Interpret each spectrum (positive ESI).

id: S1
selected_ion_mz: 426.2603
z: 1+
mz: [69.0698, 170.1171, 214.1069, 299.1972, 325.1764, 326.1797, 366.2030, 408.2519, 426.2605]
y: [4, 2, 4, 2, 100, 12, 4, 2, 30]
Ranked ion formulas (unconfirmed): C19H41NO7P+, score 0.86. The first would be C19H40NO7P as [M+H]+. If C19H41NO7P+: peaks explained: 325.1764 C14H30O6P+, 214.1069 C10H16NO4+, 69.0698 C5H9+. tR 7.2 min.

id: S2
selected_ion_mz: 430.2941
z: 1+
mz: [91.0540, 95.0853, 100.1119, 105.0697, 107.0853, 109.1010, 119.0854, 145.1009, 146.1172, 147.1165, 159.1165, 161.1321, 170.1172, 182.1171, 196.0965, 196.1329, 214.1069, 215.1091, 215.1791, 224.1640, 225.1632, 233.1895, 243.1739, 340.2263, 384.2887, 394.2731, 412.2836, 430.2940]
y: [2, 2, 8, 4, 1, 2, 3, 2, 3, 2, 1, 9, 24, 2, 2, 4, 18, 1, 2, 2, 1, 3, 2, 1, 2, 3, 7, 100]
The ion is C26H40NO4+. A better scan would help confirm this. tR 7.3 min.
Assigned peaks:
91.0540: C7H7+
95.0853: C7H11+
100.1119: C6H14N+
105.0697: C8H9+
107.0853: C8H11+
109.1010: C8H13+
119.0854: C9H11+
145.1009: C11H13+
146.1172: C7H16NO2+
147.1165: C11H15+
159.1165: C12H15+
161.1321: C12H17+
170.1172: C9H16NO2+
182.1171: C10H16NO2+
196.0965: C10H14NO3+
196.1329: C11H18NO2+
214.1069: C10H16NO4+
215.1791: C16H23+
224.1640: C13H22NO2+
225.1632: C17H21+
233.1895: C16H25O+
243.1739: C17H23O+
340.2263: C22H30NO2+
384.2887: C25H38NO2+
394.2731: C26H36NO2+
412.2836: C26H38NO3+
430.2940: precursor

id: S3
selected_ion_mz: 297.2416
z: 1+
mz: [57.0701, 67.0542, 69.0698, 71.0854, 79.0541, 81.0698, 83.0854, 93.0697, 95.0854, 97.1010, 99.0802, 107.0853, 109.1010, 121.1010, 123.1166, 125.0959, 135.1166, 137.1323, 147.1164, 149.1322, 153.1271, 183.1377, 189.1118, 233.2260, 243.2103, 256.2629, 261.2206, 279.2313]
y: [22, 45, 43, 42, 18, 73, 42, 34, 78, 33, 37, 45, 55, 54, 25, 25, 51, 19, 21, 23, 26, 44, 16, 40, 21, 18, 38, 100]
Tentatively the lipid FA 18:1;O2 (C18H34O4, [M+H-H2O]+). tR 7.2 min.
Assigned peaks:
57.0701: C4H9+
67.0542: C5H7+
69.0698: C5H9+
71.0854: C5H11+
79.0541: C6H7+
81.0698: C6H9+
83.0854: C6H11+
93.0697: C7H9+
95.0854: C7H11+
97.1010: C7H13+
99.0802: C6H11O+
107.0853: C8H11+
109.1010: C8H13+
123.1166: C9H15+
125.0959: C8H13O+
135.1166: C10H15+
137.1323: C10H17+
147.1164: C11H15+
149.1322: C11H17+
153.1271: C10H17O+
183.1377: C11H19O2+
233.2260: C17H29+
243.2103: C18H27+
261.2206: C18H29O+
279.2313: C18H31O2+

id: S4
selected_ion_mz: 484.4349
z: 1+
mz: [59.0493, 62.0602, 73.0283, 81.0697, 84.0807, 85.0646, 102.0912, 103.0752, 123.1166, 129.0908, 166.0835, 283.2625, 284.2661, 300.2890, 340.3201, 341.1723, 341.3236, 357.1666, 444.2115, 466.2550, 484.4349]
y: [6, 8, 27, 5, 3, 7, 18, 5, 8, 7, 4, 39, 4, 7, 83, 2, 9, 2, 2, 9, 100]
Tentative composition C29H58NO4+. tR 7.3 min.
Assigned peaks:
59.0493: C3H7O+
62.0602: C2H8NO+
73.0283: C3H5O2+
81.0697: C6H9+
84.0807: C5H10N+
85.0646: C5H9O+
102.0912: C5H12NO+
103.0752: C5H11O2+
123.1166: C9H15+
129.0908: C7H13O2+
283.2625: C18H35O2+
300.2890: C18H38NO2+
340.3201: C21H42NO2+
484.4349: precursor

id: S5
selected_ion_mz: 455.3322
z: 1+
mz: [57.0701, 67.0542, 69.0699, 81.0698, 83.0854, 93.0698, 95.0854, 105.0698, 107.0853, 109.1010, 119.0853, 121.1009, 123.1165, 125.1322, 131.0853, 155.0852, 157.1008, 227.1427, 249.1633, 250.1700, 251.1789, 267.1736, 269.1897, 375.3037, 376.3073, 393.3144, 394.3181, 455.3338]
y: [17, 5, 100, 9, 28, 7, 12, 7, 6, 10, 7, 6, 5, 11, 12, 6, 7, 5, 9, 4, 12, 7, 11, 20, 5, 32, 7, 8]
Ranked ion formulas (unconfirmed): C30H47OS+, score 0.14. Small ions: 157.1008 C12H13+, 155.0852 C12H11+, 131.0853 C10H11+, 125.1322 C9H17+, 119.0853 C9H11+, 109.1010 C8H13+, 107.0853 C8H11+, 105.0698 C8H9+, 95.0854 C7H11+, 93.0698 C7H9+, 83.0854 C6H11+, 81.0698 C6H9+, 69.0699 C5H9+, 57.0701 C4H9+. tR 7.3 min.

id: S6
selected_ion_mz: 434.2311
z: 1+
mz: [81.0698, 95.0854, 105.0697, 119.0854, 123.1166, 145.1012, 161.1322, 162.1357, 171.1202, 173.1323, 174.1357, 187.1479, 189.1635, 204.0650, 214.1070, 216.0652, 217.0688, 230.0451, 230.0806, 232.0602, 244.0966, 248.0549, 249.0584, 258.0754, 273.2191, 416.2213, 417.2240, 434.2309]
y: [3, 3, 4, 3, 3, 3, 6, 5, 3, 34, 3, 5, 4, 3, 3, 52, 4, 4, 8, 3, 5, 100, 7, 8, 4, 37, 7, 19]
Ion C27H32NO4+, likely [M+H]+ of C27H31NO4; structure open. tR 7.3 min.
Assigned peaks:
161.1322: C12H17+
173.1323: C13H17+
187.1479: C14H19+
216.0652: C12H10NO3+
230.0806: C13H12NO3+
244.0966: C14H14NO3+
258.0754: C14H12NO4+
416.2213: C27H30NO3+
434.2309: precursor
Chance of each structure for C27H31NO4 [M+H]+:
Ilicicolin H, CC=CC1C(C(=O)c2c(O)ncc(-c3ccc(O)cc3)c2O)C=C(C)C2CCC(C)CC21: 0.50
CC1CCC2C(C=CC(C)C2(C)C=CC(=O)c2c(O)c(-c3ccc(O)cc3)c[nH]c2=O)C1: 0.08
none of these: 0.42

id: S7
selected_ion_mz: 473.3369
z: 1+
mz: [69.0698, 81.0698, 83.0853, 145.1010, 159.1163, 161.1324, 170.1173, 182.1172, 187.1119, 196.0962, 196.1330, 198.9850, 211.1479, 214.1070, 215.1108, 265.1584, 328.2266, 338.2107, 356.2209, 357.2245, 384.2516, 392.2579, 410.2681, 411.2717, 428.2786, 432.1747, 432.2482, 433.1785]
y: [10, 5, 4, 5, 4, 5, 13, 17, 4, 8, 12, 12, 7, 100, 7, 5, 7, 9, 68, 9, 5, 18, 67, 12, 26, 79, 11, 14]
Neutral losses: C2H7N to 428.2786. Small ions: 170.1173 C9H16NO2+, 69.0698 C5H9+. tR 7.2 min.

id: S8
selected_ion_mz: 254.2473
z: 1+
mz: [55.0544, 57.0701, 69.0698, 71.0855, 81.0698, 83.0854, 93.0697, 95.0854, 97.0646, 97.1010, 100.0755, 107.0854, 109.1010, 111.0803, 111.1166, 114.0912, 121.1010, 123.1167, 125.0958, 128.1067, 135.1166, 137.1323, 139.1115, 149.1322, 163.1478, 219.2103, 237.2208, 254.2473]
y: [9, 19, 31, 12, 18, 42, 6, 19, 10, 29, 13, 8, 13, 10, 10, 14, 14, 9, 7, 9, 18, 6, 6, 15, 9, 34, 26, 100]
Ion C16H32NO+, likely [M+H]+ of C16H31NO; structure open. Class: Fatty Acyls. tR 7.2 min.
Assigned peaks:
55.0544: C4H7+
57.0701: C4H9+
69.0698: C5H9+
71.0855: C5H11+
81.0698: C6H9+
83.0854: C6H11+
93.0697: C7H9+
95.0854: C7H11+
97.0646: C6H9O+
97.1010: C7H13+
100.0755: C5H10NO+
107.0854: C8H11+
109.1010: C8H13+
111.0803: C7H11O+
111.1166: C8H15+
114.0912: C6H12NO+
123.1167: C9H15+
125.0958: C8H13O+
128.1067: C7H14NO+
135.1166: C10H15+
137.1323: C10H17+
139.1115: C9H15O+
219.2103: C16H27+
237.2208: C16H29O+
254.2473: precursor

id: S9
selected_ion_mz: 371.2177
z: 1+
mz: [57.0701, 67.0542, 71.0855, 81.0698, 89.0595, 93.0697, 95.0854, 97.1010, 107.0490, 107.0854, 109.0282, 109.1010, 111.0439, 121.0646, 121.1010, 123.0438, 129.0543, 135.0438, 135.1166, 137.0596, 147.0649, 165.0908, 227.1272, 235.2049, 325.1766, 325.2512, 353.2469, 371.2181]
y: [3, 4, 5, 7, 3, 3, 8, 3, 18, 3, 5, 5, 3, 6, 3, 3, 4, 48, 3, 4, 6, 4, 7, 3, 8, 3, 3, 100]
Ion C21H32NaO4+, likely [M+Na]+ of C21H32O4; structure open. tR 7.2 min.
Assigned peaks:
57.0701: C4H9+
67.0542: C5H7+
71.0855: C5H11+
81.0698: C6H9+
93.0697: C7H9+
95.0854: C7H11+
97.1010: C7H13+
107.0490: C7H7O+
107.0854: C8H11+
109.0282: C6H5O2+
109.1010: C8H13+
111.0439: C6H7O2+
121.0646: C8H9O+
123.0438: C7H7O2+
129.0543: C6H9O3+
135.0438: C8H7O2+
135.1166: C10H15+
137.0596: C8H9O2+
147.0649: C6H11O4+
165.0908: C10H13O2+
227.1272: C12H19O4+
235.2049: C16H27O+
325.1766: C19H26NaO3+
371.2181: precursor

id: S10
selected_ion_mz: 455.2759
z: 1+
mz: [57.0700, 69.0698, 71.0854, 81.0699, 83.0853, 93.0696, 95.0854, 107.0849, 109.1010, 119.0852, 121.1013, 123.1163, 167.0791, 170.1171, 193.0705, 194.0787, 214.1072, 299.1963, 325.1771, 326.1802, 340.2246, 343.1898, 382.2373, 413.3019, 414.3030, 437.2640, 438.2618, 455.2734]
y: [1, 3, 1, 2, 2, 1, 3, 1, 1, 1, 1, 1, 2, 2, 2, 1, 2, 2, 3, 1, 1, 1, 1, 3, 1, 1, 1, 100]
Ion C26H40NaO5+, likely [M+Na]+ of C26H40O5; structure open. A better scan would help confirm this. tR 7.2 min.
Assigned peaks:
57.0700: C4H9+
69.0698: C5H9+
71.0854: C5H11+
81.0699: C6H9+
83.0853: C6H11+
93.0696: C7H9+
95.0854: C7H11+
107.0849: C8H11+
109.1010: C8H13+
119.0852: C9H11+
123.1163: C9H15+
325.1771: C19H26NaO3+
340.2246: C19H32O5+•
343.1898: C21H27O4+
437.2640: C26H38NaO4+
455.2734: precursor

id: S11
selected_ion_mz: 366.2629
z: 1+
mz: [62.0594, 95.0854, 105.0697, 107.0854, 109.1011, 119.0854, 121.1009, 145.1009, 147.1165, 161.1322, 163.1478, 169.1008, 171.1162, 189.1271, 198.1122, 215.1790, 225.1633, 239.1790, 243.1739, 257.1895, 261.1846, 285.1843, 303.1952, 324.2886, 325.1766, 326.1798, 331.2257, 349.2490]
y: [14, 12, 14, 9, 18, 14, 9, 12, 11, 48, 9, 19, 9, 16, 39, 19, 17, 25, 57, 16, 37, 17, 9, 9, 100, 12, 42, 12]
Tentative composition C21H36NO4+. This ion alone may not settle the call. tR 7.2 min.
Assigned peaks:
95.0854: C7H11+
105.0697: C8H9+
107.0854: C8H11+
109.1011: C8H13+
119.0854: C9H11+
145.1009: C11H13+
147.1165: C11H15+
161.1322: C12H17+
163.1478: C12H19+
169.1008: C13H13+
171.1162: C13H15+
189.1271: C13H17O+
198.1122: C10H16NO3+
215.1790: C16H23+
239.1790: C18H23+
257.1895: C18H25O+
261.1846: C17H25O2+
285.1843: C19H25O2+
303.1952: C19H27O3+
331.2257: C21H31O3+

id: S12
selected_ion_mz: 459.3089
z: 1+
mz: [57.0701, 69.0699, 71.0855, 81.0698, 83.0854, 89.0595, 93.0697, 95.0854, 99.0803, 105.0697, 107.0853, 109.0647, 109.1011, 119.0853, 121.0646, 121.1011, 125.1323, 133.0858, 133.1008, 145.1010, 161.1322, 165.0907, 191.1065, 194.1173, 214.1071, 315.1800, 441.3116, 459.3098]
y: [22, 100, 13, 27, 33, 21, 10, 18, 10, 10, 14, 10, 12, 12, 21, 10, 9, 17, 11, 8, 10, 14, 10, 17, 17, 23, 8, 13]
Ion C28H43O5+, likely [M+H]+ of C28H42O5; structure open. tR 7.3 min.
Assigned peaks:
57.0701: C4H9+
69.0699: C5H9+
71.0855: C5H11+
81.0698: C6H9+
83.0854: C6H11+
93.0697: C7H9+
95.0854: C7H11+
99.0803: C6H11O+
105.0697: C8H9+
107.0853: C8H11+
109.0647: C7H9O+
109.1011: C8H13+
119.0853: C9H11+
121.0646: C8H9O+
125.1323: C9H17+
133.1008: C10H13+
145.1010: C11H13+
161.1322: C12H17+
165.0907: C10H13O2+
191.1065: C12H15O2+
459.3098: precursor
Chance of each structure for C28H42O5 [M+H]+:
Chaxine B, CC(C)C(C)C=CC(C)C1CCC2C(=CC(=O)OC3(C)CCC(O)CC3=O)C(=O)CCC21C: 0.09
CC(C)C(C)C=CC(C)C1CCC2C34CCC5C6OOC6CCC5(C)C3C(OO4)C(=O)C12C: 0.06
none of these: 0.85

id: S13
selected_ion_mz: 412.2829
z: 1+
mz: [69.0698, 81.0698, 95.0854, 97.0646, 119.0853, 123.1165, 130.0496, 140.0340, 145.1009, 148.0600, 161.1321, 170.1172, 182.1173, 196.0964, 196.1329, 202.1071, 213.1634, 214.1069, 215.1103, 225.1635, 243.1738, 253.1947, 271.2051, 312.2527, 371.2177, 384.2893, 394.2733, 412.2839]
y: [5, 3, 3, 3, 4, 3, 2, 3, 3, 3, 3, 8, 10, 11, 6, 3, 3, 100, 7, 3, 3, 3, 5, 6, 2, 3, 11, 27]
The ion is C26H38NO3+. Much of the strong signal is not assigned to this ion. tR 7.3 min.

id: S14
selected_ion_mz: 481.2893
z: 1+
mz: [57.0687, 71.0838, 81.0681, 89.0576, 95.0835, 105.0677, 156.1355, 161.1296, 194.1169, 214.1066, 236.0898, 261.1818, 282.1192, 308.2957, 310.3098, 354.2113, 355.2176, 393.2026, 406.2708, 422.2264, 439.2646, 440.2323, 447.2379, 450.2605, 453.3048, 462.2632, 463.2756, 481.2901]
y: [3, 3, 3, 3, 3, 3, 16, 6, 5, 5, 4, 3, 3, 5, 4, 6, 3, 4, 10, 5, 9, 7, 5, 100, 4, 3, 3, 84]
Ranked ion formulas (unconfirmed): C25H41N2O7+, score 0.32. tR 7.2 min.

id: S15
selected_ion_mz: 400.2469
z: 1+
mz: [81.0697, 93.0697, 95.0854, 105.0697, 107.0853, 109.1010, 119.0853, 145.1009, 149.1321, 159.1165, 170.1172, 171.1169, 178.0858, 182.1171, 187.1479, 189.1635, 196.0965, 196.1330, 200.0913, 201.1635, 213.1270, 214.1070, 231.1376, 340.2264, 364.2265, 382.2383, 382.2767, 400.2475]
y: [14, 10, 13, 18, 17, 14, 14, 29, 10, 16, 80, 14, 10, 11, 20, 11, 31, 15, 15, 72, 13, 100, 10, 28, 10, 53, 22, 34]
Ion C24H34NO4+, likely [M+H]+ of C24H33NO4; structure open. tR 7.2 min.
Assigned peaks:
81.0697: C6H9+
93.0697: C7H9+
95.0854: C7H11+
105.0697: C8H9+
107.0853: C8H11+
109.1010: C8H13+
119.0853: C9H11+
145.1009: C11H13+
149.1321: C11H17+
159.1165: C12H15+
170.1172: C9H16NO2+
171.1169: C13H15+
178.0858: C10H12NO2+
182.1171: C10H16NO2+
187.1479: C14H19+
189.1635: C14H21+
196.0965: C10H14NO3+
196.1330: C11H18NO2+
200.0913: C9H14NO4+
201.1635: C15H21+
213.1270: C15H17O+
214.1070: C10H16NO4+
231.1376: C15H19O2+
340.2264: C22H30NO2+
364.2265: C24H30NO2+
382.2383: C24H32NO3+
400.2475: precursor
Chance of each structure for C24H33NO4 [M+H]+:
CC=CC=CC1C=CC2CC(C)CCC2C1(C)C(=O)C1C(=O)NC(C(C)O)C1=O: 0.26
CC=CC=CC1C=CC2CC(C)CCC2C1(C)C(O)=C1C(=O)C(CO)N(C)C1=O: 0.13
none of these: 0.61

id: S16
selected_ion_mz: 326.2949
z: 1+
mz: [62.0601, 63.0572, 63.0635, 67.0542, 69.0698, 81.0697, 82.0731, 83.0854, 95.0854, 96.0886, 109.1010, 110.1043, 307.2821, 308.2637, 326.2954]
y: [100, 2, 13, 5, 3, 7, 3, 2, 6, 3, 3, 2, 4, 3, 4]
Small ions: 95.0854 C7H11+, 81.0697 C6H9+, 67.0542 C5H7+, 62.0601 C2H8NO+. tR 7.3 min.

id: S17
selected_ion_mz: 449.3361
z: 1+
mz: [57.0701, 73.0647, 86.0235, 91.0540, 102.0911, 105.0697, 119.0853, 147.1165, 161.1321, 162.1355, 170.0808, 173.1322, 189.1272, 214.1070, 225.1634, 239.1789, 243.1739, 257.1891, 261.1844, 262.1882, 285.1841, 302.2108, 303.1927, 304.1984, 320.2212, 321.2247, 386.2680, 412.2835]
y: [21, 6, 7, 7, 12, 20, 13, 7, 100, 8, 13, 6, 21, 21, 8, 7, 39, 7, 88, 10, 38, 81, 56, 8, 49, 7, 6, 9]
Ranked ion formulas (unconfirmed): C26H45N2O4+, score 0.55. The first would be C26H44N2O4 as [M+H]+. If C26H45N2O4+: fragment formulas: 386.2680 C24H36NO3+, 320.2212 C19H30NO3+, 302.2108 C19H28NO2+, 261.1844 C17H25O2+, 257.1891 C18H25O+, 243.1739 C17H23O+, 239.1789 C18H23+, 225.1634 C17H21+, 214.1070 C10H16NO4+, 189.1272 C13H17O+, 173.1322 C13H17+, 170.0808 C8H12NO3+, 161.1321 C12H17+, 147.1165 C11H15+, 119.0853 C9H11+, 105.0697 C8H9+, 102.0911 C5H12NO+, 91.0540 C7H7+, 86.0235 C3H4NO2+, 73.0647 C4H9O+, 57.0701 C4H9+. tR 7.2 min.

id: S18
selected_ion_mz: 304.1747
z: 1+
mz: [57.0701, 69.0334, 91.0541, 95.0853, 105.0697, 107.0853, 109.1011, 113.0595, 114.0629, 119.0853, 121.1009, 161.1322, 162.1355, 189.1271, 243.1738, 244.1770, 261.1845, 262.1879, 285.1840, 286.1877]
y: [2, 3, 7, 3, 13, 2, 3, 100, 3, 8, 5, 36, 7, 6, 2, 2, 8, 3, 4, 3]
[M+NH4]+ of C14H22O6; best candidate, uncertain: C=C(C)C(=O)OCCOCCOCCOC(=O)C(=C)C. tR 7.2 min.
Assigned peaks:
91.0541: C7H7+
105.0697: C8H9+
113.0595: C6H9O2+
119.0853: C9H11+
161.1322: C12H17+
189.1271: C13H17O+
Chance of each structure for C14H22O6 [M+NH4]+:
C=C(C)C(=O)OCCOCCOCCOC(=O)C(=C)C: 0.68
none of these: 0.32

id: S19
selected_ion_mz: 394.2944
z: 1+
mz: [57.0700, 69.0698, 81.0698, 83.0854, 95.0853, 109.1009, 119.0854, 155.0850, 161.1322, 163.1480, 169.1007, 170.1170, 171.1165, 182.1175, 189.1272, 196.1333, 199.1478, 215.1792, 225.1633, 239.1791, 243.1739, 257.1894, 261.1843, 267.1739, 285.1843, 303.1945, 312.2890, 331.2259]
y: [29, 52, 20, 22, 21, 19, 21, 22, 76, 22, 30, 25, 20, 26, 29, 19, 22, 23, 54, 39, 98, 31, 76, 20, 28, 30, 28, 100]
The ion is C23H40NO4+. A better scan would help confirm this. tR 7.2 min.
Assigned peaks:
57.0700: C4H9+
69.0698: C5H9+
81.0698: C6H9+
83.0854: C6H11+
95.0853: C7H11+
109.1009: C8H13+
119.0854: C9H11+
155.0850: C12H11+
161.1322: C12H17+
163.1480: C12H19+
169.1007: C13H13+
170.1170: C9H16NO2+
171.1165: C13H15+
182.1175: C10H16NO2+
189.1272: C13H17O+
196.1333: C11H18NO2+
199.1478: C15H19+
215.1792: C16H23+
261.1843: C17H25O2+
312.2890: C19H38NO2+
331.2259: C21H31O3+

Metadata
Organism or sample type: Alternaria
Acquired on: Q Exactive
Extract: ethyl acetate
Method: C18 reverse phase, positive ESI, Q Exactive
Material: fungal culture extract
Time: 3 weeks
Title: Chemical and Genetic Fungal Diversity
